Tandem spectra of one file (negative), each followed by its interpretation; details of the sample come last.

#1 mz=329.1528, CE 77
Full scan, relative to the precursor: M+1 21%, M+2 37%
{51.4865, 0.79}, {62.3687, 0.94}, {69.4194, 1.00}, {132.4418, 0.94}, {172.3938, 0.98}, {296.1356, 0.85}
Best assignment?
Best ion formula, uncertain: C17H26ClO4-. A better scan would help confirm this. Some main peaks are unassigned, so the spectrum may be mixed. Retention 18.8 min.

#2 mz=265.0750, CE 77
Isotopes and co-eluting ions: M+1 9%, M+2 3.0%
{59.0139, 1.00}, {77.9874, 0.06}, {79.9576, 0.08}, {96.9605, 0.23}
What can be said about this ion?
The ion is C10H17O6S-. A better scan would help confirm this. Estimated probability 0.92. Retention 18.8 min.
Fragment ions: 96.9605 HO4S-; 59.0139 C2H3O2-

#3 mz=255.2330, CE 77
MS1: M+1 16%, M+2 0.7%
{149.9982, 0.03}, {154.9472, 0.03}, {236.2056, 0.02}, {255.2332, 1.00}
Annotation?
The ion is C16H31O2-. Retention 18.8 min.

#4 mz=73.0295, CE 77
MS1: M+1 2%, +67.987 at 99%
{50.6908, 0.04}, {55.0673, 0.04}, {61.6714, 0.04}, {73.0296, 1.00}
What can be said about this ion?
Best ion formula, uncertain: C3H5O2-. A better scan would help confirm this. Retention 18.8 min.

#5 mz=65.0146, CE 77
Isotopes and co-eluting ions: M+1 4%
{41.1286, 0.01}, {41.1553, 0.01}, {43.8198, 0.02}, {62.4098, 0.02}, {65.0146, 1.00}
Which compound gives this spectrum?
The ion is C3HN2-. Possibly formed in the source. Retention 18.8 min.

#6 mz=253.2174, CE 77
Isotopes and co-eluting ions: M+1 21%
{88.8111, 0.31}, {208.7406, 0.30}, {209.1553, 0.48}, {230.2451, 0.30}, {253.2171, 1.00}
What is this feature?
The ion is C16H29O2-. A better scan would help confirm this. Retention 18.8 min.

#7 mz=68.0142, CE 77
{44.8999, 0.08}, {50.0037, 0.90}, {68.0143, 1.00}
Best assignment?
Ion C3H2NO-, likely [M-H]- of C3H3NO; structure open. Estimated probability 0.92. Retention 18.8 min.
Fragment ions: 68.0143 precursor; 50.0037 C3N- (H2O lost)

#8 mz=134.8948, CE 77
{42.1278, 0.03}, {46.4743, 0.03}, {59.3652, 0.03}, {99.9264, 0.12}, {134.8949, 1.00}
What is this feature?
Likely inorganic or metal-containing ion. A better scan would help confirm this. Estimated probability 0.78. Retention 18.8 min.

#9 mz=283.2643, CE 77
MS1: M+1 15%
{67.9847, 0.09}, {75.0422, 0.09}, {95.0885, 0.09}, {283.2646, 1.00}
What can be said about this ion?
The ion is C18H35O2-. Retention 18.8 min.

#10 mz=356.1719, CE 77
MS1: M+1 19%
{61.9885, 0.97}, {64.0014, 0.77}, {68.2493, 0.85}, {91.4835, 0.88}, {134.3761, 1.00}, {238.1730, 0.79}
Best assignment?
Best ion formula, uncertain: C17H26NO7-. Some main peaks are unassigned, so the spectrum may be mixed. Retention 18.8 min.

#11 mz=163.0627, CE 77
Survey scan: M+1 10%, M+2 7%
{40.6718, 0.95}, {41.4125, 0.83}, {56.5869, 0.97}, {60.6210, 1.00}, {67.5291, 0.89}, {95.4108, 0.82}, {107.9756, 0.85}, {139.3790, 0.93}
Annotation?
Best ion formula, uncertain: C7H7N4O-. A better scan would help confirm this. Some main peaks are unassigned, so the spectrum may be mixed. Retention 18.8 min.

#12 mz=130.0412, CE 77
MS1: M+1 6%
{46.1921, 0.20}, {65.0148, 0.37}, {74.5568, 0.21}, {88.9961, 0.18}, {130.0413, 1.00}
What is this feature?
The ion is C7H4N3-. A better scan would help confirm this. Retention 18.8 min.

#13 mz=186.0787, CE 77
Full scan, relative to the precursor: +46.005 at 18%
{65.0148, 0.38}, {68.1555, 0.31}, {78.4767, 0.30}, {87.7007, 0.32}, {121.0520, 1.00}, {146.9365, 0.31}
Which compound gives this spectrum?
Ion C9H8N5-, likely [M-H]- of C9H9N5; structure open. Estimated probability 0.83. Retention 18.8 min.
Ranked candidates for C9H9N5 [M-H]-: 0.19 Cc1cc(N)n2nc(C)c(C#N)c2n1; 0.81 none of these
Fragment ions: 121.0520 C5H5N4- (C4H3N lost); 65.0148 C3HN2-

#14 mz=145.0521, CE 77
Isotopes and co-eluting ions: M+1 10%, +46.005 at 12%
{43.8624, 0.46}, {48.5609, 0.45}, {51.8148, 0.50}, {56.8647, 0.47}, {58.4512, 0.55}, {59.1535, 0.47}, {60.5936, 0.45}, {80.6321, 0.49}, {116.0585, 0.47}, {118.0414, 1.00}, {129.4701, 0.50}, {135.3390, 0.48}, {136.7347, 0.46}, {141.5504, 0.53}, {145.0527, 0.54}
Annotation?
The ion is C7H5N4-. A better scan would help confirm this. Some main peaks are unassigned, so the spectrum may be mixed. Retention 18.8 min.

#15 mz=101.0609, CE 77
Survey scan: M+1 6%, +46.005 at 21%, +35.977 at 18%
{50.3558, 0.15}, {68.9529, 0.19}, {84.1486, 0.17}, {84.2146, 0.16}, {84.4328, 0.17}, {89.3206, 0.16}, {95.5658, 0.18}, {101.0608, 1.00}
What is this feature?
The ion is C5H9O2-. A better scan would help confirm this. Some main peaks are unassigned, so the spectrum may be mixed. Retention 18.8 min.

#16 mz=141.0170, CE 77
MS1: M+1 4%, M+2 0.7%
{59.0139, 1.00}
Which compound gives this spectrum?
Best ion formula, uncertain: C4H6NaO4-. Another ion of the same compound would help confirm this. Estimated probability 0.77. Retention 18.8 min.
Fragment ions: 59.0139 C2H3O2- (C2H3NaO2 lost)

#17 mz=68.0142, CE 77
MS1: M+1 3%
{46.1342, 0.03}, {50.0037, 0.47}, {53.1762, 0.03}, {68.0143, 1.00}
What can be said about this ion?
Ion C3H2NO-, likely [M-H]- of C3H3NO; structure open. A better scan would help confirm this. Estimated probability 0.83. Retention 18.8 min.
Fragment ions: 68.0143 precursor; 50.0037 C3N- (H2O lost)

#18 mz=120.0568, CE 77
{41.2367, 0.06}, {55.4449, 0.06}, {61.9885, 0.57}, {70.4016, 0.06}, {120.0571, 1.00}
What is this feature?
The ion is C6H6N3-. A better scan would help confirm this. The spectrum may be mixed. Retention 18.8 min.

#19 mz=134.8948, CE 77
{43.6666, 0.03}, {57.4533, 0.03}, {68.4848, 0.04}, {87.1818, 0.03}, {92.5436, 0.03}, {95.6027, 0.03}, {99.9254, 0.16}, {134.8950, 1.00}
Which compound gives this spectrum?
Likely inorganic or metal-containing ion. A better scan would help confirm this. Estimated probability 0.78. Retention 18.9 min.

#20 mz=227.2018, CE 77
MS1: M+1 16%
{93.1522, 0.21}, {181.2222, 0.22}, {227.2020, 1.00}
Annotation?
The ion is C14H27O2-. A better scan would help confirm this. Retention 18.9 min.

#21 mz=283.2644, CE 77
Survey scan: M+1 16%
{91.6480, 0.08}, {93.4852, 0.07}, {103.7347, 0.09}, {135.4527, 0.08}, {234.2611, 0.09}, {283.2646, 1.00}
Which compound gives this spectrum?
Best ion formula, uncertain: C18H35O2-. A better scan would help confirm this. Retention 18.9 min.

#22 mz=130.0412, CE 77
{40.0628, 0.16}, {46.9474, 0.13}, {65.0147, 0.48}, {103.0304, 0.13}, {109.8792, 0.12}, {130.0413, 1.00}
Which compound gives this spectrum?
Ion C7H4N3-, likely [M-H]- of C7H5N3; structure open. Estimated probability 0.89. Retention 18.9 min.
Ranked candidates for C7H5N3 [M-H]-: 0.04 2,5,8-triazabicyclo[5.3.0]deca-1,3,4,6,9-pentaene, C1=CN=c2cc[nH]c2=CN=1; 0.04 3,4,8-triazabicyclo[5.3.0]deca-1(7),2,4,5,9-pentaene, C1=Cc2[nH]ccc2C=NN=1; 0.04 1,4,9-triazabicyclo[5.3.0]deca-2,3,5,7,9-pentaene, C1=Cn2cncc2C=CN=1; 0.88 none of these
Fragment ions: 130.0413 precursor; 65.0147 C3HN2- (C4H3N lost)

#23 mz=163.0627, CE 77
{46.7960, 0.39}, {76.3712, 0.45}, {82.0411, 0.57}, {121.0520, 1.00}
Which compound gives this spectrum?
Ion C7H7N4O-, likely [M-H]- of C7H8N4O; structure open. Estimated probability 0.93. Retention 18.9 min.
Ranked candidates for C7H8N4O [M-H]-: 0.07 2,5-dimethyl-1H-[1,2,4]triazolo[1,5-a]pyrimidin-7-one, Cc1cc(=O)n2[nH]c(C)nc2n1; 0.04 N-(4-cyano-1-methylpyrazol-5-yl)acetamide, CC(=O)Nc1c(C#N)cnn1C; 0.03 CC(=O)Nc1cc(C)nn1C#N (in silico); 0.86 none of these
Fragment ions: 121.0520 C5H5N4- (C2H2O lost); 82.0411 C3H4N3- (C4H3NO lost)

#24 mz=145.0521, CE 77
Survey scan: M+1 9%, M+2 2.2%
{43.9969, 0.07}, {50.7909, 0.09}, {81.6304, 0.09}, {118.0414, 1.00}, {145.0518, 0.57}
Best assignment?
Ion C7H5N4-, likely [M-H]- of C7H6N4; structure open. A better scan would help confirm this. Estimated probability 0.92. Retention 18.9 min.
Fragment ions: 145.0518 precursor; 118.0414 C6H4N3- (HCN lost)

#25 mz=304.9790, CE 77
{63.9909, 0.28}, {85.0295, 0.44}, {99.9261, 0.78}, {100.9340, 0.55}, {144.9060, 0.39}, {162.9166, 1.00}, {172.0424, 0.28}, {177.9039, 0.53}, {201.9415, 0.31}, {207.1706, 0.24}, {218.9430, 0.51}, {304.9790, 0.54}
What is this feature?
Likely inorganic or metal-containing ion. Estimated probability 0.80. Retention 18.9 min.

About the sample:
Organism or sample type: Escherichia coli
Acquired on: Thermo Orbitrap Exploris 240
Time: 4 h
Dose: 4x MIC
Strain: clinical isolate
Material: bacterial cell pellet
Data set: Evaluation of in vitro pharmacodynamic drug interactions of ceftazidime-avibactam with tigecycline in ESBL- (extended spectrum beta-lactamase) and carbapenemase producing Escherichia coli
